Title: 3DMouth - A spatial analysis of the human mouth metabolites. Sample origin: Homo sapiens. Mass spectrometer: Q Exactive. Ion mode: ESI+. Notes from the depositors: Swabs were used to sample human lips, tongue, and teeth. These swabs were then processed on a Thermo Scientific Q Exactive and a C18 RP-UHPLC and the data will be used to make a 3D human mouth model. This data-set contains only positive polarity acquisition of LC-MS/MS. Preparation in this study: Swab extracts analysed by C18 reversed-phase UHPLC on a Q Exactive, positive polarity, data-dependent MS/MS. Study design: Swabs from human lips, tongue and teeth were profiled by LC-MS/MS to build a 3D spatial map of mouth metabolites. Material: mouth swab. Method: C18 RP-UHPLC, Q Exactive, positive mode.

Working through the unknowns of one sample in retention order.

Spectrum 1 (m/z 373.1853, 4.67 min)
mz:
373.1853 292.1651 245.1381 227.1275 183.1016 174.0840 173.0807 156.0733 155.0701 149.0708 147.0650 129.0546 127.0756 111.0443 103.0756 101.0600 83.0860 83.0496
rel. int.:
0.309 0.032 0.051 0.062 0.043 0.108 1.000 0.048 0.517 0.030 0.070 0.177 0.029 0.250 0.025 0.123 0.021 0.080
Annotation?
Ion C18H29O8+, likely [M+H]+ of C18H28O8; structure open. (p = 0.86).
Structure candidates for C18H28O8 [M+H]+, most likely first: O=C1CCCCC(=O)OCCOC(=O)CCCCC(=O)OCCCCO1 (in silico) (0.12) | O=C1CCCCC(=O)OCCCCOC(=O)CCC(=O)OCCCCO1 (in silico) (0.03) | other (0.85)
Peaks: 83.0496 C5H7O+ | 101.0600 C5H9O2+ | 111.0443 C6H7O2+ | 129.0546 C6H9O3+ | 147.0650 C6H11O4+ | 173.0807 C8H13O4+ | 183.1016 C10H15O3+ | 227.1275 C12H19O4+ | 245.1381 C12H21O5+ | 373.1853 C18H29O8+ precursor

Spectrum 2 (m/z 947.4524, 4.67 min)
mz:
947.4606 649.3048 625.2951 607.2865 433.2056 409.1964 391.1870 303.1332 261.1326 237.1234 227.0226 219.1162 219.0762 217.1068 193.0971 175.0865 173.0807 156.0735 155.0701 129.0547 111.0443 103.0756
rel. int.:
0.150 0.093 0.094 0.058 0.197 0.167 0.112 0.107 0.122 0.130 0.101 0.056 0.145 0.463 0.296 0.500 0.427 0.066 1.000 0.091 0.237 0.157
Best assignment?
No confident match or formula.

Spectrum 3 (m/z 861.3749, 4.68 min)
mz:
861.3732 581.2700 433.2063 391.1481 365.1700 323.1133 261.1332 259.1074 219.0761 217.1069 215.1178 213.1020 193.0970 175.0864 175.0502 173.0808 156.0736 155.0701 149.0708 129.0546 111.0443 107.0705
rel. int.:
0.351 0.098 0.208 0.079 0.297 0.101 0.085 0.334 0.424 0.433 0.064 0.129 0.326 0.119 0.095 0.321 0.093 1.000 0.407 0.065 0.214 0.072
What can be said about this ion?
Fragments with one fitting formula: 107.0705 C4H11O3+.

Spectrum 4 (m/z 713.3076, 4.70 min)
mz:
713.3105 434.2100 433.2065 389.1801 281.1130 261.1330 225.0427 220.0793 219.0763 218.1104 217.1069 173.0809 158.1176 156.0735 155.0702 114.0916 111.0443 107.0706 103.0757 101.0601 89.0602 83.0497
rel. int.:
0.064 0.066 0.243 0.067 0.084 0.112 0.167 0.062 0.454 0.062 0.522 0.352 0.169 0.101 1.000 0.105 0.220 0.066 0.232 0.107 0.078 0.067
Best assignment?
Fragments with one fitting formula: 107.0706 C4H11O3+, 89.0602 C4H9O2+.

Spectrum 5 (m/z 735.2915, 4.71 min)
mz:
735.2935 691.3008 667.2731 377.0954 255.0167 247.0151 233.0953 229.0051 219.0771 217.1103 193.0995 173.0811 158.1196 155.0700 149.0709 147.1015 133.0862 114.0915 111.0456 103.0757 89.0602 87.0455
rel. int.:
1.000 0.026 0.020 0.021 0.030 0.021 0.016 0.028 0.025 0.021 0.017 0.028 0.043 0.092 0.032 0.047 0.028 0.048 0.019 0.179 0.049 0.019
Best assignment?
Precursor loses CO2 to 691.3008. Fragments with one fitting formula: 111.0456 C6H7O2+, 89.0602 C4H9O2+, 87.0455 C4H7O2+. Often a marker: 89.0602 (polyethylene glycol unit); isomers are possible.

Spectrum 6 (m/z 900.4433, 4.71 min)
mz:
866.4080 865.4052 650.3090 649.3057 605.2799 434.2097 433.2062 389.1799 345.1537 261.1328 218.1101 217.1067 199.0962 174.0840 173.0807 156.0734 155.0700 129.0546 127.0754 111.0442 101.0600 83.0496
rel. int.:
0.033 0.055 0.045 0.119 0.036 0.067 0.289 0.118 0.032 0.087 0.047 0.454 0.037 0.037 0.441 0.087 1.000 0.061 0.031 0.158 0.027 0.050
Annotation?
Ion C40H70NO21+, likely [M+NH4]+ of C40H66O21; structure open. (p = 0.85).
Peaks: 83.0496 C5H7O+ | 111.0442 C6H7O2+ | 129.0546 C6H9O3+ | 173.0807 C8H13O4+ | 217.1067 C10H17O5+ | 261.1328 C12H21O6+ | 389.1799 C18H29O9+ | 649.3057 C30H49O15+ | 865.4052 C40H65O20+

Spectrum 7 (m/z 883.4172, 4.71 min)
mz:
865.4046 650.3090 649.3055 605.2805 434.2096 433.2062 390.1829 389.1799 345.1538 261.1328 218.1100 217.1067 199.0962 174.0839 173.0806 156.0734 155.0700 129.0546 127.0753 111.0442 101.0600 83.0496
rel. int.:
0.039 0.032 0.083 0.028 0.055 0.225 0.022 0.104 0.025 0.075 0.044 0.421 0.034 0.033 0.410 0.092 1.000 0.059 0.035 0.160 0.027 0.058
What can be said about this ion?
Best ion formula, uncertain: C40H67O21+. (p = 0.54).
Peaks: 83.0496 C5H7O+ | 111.0442 C6H7O2+ | 129.0546 C6H9O3+ | 173.0806 C8H13O4+ | 217.1067 C10H17O5+ | 261.1328 C12H21O6+ | 389.1799 C18H29O9+ | 649.3055 C30H49O15+

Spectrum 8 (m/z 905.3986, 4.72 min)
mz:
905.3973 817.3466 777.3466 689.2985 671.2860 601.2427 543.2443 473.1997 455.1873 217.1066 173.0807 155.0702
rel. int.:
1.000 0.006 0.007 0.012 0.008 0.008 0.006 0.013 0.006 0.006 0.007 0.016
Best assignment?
Best ion formula, uncertain: C40H66NaO21+. (p = 0.58).
Peaks: 173.0807 C8H13O4+ | 601.2427 C26H42NaO14+ | 905.3973 C40H66NaO21+ precursor
